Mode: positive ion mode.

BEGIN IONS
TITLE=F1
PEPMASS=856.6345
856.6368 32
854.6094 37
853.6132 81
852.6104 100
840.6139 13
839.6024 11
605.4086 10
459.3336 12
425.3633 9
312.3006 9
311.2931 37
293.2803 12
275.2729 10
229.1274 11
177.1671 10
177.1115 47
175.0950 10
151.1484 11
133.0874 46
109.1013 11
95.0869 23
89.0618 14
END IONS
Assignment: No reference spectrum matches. No confident formula. Fragments with one fitting formula: 151.1484 C11H19+, 109.1013 C8H13+. Retention 447 s.

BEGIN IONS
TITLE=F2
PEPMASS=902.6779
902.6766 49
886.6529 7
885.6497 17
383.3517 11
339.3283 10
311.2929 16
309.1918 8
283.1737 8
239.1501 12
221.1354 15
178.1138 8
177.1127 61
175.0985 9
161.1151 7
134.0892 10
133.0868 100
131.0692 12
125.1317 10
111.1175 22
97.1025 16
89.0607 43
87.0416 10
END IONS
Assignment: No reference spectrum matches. No confident formula. Precursor loses NH3 to 885.6497. Fragments with one fitting formula: 133.0868 C6H13O3+, 125.1317 C9H17+, 111.1175 C8H15+, 89.0607 C4H9O2+. Commonly read as 133.0868 (polyethylene glycol unit), 89.0607 (polyethylene glycol unit), though other structures fit. Retention 468 s.

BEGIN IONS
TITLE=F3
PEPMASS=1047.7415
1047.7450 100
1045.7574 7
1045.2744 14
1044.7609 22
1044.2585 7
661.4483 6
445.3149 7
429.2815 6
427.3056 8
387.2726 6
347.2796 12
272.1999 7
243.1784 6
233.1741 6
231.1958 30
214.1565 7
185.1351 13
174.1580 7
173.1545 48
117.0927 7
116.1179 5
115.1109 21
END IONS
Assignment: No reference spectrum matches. No confident formula. Fragments with one fitting formula: 173.1545 C10H21O2+, 116.1179 C5H14N3+. Retention 579 s.

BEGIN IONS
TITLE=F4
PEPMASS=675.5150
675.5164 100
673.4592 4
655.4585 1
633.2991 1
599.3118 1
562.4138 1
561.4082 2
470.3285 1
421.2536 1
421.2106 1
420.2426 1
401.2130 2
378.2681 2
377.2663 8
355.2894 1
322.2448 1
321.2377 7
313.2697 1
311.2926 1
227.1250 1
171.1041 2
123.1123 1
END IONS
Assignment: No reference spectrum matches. No confident formula. Retention 495 s.

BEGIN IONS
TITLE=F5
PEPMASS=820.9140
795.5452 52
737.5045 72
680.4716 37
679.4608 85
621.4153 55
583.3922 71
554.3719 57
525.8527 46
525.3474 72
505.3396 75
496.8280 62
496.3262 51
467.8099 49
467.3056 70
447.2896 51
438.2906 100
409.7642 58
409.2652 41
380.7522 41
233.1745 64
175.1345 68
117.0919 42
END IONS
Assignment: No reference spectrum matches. No confident formula. Fragments with one fitting formula: 117.0919 C6H13O2+. Retention 582 s.

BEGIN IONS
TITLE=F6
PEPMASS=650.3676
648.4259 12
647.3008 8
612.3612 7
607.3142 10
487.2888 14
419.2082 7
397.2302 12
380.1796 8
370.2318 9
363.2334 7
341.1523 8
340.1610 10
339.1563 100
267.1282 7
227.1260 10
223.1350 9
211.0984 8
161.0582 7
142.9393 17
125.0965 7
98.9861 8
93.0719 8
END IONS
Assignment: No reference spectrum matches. No confident formula. Fragments with one fitting formula: 125.0965 C8H13O+. Retention 342 s.

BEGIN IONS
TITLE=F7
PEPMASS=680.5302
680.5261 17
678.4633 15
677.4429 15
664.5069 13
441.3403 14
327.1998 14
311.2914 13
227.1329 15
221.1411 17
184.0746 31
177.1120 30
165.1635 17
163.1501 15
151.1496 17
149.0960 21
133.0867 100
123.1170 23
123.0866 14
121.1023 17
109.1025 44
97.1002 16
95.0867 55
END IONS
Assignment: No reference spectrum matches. No confident formula. Fragments with one fitting formula: 165.1635 C12H21+, 133.0867 C6H13O3+, 123.1170 C9H15+, 121.1023 C9H13+, 97.1002 C7H13+. Commonly read as 133.0867 (polyethylene glycol unit), though other structures fit. Retention 451 s.

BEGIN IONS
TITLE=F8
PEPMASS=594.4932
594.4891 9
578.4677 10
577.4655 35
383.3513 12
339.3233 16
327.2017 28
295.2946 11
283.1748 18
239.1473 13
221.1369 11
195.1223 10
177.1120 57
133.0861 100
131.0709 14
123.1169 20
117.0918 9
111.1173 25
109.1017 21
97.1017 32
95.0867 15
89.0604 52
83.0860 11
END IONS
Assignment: Tentatively CCCCCCCCC=CCCCCCCCCOCCOCCOCCOCCOCCOCCOCCO or a related isomer (C32H64O8, [M+NH4]+). Confidence 0.50. Retention 476 s.
Candidates for C32H64O8 [M+NH4]+, with the chance of each: CCCCCCCCC=CCCCCCCCCOCCOCCOCCOCCOCCOCCOCCO 0.38 | not listed 0.62
Assigned peaks: m/z 83.0860 C6H11+ | m/z 97.1017 C7H13+ | m/z 109.1017 C8H13+ | m/z 111.1173 C8H15+ | m/z 117.0918 C6H13O2+ | m/z 123.1169 C9H15+ | m/z 131.0709 C6H11O3+ | m/z 195.1223 C8H19O5+ | m/z 283.1748 C12H27O7+ | m/z 327.2017 C14H31O8+ | m/z 577.4655 C32H65O8+ (loss of NH3) | m/z 594.4891 precursor

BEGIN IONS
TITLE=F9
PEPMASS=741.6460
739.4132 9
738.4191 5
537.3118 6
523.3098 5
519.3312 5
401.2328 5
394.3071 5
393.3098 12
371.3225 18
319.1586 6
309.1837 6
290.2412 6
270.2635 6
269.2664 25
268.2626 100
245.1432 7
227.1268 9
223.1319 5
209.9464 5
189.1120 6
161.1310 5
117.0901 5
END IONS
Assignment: Tentative composition C42H85N4O6+. A better scan would help confirm this. Confidence 0.79. Retention 324 s.
Candidates for C21H42N2O3 [2M+H]+, with the chance of each: Myristamidopropyl betaine, CCCCCCCCCCCCCC(=O)NCCC[N+](C)(C)CC(=O)[O-] 0.30 | not listed 0.70
Assigned peaks: m/z 189.1120 C9H17O4+ | m/z 268.2626 C17H34NO+ | m/z 394.3071 C22H40N3O3+

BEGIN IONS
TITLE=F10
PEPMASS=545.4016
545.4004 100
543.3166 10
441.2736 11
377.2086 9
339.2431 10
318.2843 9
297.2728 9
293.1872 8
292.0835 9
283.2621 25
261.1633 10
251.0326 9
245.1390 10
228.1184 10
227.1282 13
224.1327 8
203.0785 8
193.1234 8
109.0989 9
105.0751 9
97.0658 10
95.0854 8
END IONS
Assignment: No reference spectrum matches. No confident formula. Fragments with one fitting formula: 97.0658 C6H9O+, 95.0854 C7H11+. Retention 419 s.

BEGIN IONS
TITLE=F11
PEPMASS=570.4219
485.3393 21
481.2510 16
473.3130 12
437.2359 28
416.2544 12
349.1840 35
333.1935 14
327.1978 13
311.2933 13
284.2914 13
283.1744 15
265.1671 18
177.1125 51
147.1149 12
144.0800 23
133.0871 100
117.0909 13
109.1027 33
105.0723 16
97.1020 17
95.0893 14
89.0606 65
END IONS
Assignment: Tentative composition C28H60NO10+. Retention 462 s.

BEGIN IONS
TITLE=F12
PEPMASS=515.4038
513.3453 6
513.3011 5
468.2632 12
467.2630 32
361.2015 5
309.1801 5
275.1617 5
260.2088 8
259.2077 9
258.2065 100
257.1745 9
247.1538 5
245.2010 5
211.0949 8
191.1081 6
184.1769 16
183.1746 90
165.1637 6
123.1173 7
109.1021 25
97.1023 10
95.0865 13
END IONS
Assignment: The ion at 258.2065 would be the monomer if this is a proton-bound dimer. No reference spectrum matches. No confident formula. Fragments with one fitting formula: 165.1637 C12H21+, 123.1173 C9H15+, 109.1021 C8H13+, 95.0865 C7H11+. Retention 329 s.

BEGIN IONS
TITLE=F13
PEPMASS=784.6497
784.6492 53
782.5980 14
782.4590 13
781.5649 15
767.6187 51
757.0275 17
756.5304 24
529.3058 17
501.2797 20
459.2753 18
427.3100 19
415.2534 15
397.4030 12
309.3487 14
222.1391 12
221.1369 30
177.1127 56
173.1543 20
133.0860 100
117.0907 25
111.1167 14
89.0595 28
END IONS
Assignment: C42H90NO11+; most likely C42H86O11 as [M+NH4]+. No structure assigned. Retention 562 s.

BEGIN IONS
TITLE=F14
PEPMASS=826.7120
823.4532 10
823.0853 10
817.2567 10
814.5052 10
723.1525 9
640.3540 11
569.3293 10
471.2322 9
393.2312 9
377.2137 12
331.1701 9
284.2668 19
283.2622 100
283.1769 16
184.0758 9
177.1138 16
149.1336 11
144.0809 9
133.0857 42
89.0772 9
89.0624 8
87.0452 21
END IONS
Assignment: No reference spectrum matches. No confident formula. Fragments with one fitting formula: 149.1336 C11H17+, 144.0809 C10H10N+. Retention 399 s.

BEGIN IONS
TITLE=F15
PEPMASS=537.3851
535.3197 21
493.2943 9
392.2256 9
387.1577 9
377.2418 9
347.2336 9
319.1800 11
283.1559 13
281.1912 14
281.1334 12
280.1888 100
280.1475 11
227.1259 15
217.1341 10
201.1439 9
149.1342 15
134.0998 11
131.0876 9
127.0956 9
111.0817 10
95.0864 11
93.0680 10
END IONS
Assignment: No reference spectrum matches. No confident formula. Fragments with one fitting formula: 95.0864 C7H11+. Retention 331 s.

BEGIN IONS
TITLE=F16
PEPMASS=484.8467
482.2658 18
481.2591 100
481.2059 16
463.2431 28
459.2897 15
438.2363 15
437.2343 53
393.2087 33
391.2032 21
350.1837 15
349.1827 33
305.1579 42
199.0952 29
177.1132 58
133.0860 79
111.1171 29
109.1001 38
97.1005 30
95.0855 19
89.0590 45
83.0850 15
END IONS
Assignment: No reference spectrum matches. No confident formula. Fragments with one fitting formula: 111.1171 C8H15+, 97.1005 C7H13+, 95.0855 C7H11+, 89.0590 C4H9O2+, 83.0850 C6H11+. Commonly read as 89.0590 (polyethylene glycol unit), though other structures fit. Retention 466 s.

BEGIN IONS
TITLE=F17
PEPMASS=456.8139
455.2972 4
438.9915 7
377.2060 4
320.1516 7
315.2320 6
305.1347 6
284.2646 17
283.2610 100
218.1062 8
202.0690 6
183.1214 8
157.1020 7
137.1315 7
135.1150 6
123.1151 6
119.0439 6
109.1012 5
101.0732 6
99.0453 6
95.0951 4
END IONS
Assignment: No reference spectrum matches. No confident formula. Fragments with one fitting formula: 157.1020 C12H13+, 109.1012 C8H13+. Retention 442 s.

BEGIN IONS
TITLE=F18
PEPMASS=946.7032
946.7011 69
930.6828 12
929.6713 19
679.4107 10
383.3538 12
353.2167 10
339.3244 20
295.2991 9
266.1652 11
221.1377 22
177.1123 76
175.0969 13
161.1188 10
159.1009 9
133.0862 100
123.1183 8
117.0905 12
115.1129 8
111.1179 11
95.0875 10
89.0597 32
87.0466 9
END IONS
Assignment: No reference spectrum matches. No confident formula. Fragments with one fitting formula: 111.1179 C8H15+, 89.0597 C4H9O2+. Commonly read as 89.0597 (polyethylene glycol unit), though other structures fit. Retention 467 s.

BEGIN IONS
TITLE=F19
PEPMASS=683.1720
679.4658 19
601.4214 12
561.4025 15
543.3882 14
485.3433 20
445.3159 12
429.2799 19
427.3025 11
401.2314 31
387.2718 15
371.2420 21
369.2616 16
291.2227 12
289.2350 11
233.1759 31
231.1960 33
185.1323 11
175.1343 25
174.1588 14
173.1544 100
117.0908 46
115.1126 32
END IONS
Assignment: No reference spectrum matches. No confident formula. Fragments with one fitting formula: 173.1544 C10H21O2+, 115.1126 C7H15O+. Retention 537 s.

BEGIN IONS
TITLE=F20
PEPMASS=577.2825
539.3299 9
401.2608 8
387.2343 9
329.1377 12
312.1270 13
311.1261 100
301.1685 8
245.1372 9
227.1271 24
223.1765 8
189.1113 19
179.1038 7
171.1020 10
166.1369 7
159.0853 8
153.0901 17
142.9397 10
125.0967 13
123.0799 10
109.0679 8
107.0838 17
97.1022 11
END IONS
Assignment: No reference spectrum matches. No confident formula. Fragments with one fitting formula: 125.0967 C8H13O+, 97.1022 C7H13+. Retention 312 s.

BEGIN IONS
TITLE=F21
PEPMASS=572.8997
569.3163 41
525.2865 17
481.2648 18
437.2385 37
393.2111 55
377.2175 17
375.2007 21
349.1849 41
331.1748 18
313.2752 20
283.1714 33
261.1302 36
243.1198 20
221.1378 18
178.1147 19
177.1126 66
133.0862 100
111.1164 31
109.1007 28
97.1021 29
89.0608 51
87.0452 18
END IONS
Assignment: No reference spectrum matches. No confident formula. Fragments with one fitting formula: 133.0862 C6H13O3+, 111.1164 C8H15+, 109.1007 C8H13+, 97.1021 C7H13+. Commonly read as 133.0862 (polyethylene glycol unit), though other structures fit. Retention 461 s.

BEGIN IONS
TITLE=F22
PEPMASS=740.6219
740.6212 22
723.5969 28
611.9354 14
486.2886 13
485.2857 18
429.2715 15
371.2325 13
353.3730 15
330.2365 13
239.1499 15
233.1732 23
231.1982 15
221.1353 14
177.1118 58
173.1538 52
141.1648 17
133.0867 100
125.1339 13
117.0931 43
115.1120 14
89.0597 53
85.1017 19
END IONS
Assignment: Tentative composition C40H86NO10+. Confidence 0.58. Retention 563 s.
Candidates for C40H82O10 [M+NH4]+, with the chance of each: CCCCCCCCCCCCCCCCOCCOCCOCCOCCOCCOCCOCCOCCOCCOCCCCCC 0.18 | CCCCCCCCCCCCOCCOCCOCCOCCOCCOCCOCCOCCOCCOCCCCCCCCCC 0.12 | CCCCCCCCCCCCCCCOCCOCCOCCOCCOCCOCCOCCOCCOCCOCCCCCCC 0.04 | not listed 0.66
Assigned peaks: m/z 85.1017 C6H13+ | m/z 115.1120 C7H15O+ | m/z 141.1648 C10H21+ | m/z 173.1538 C10H21O2+ | m/z 231.1982 C16H25N+• | m/z 239.1499 C10H23O6+ | m/z 429.2715 C19H41O10+ | m/z 723.5969 C40H83O10+ (loss of NH3) | m/z 740.6212 precursor

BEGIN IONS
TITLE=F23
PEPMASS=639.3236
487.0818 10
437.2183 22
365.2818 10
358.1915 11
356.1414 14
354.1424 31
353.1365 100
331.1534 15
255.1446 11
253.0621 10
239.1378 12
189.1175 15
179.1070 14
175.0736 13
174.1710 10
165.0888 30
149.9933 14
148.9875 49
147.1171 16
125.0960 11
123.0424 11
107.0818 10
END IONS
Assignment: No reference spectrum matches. No confident formula. Fragments with one fitting formula: 174.1710 C7H20N5+, 147.1171 C11H15+. Retention 304 s.

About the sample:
Organism: Homo sapiens
Acquired on: maXis
This injection: method: reverse phase C18, ESI positive, maXis Impact HD; side: Right; clinical group: transplant recipients, chronic illness; material: hand skin swab; treatment: immunosuppressant therapy after organ transplant; time: clinic visit; extract: methanol 100%
Project: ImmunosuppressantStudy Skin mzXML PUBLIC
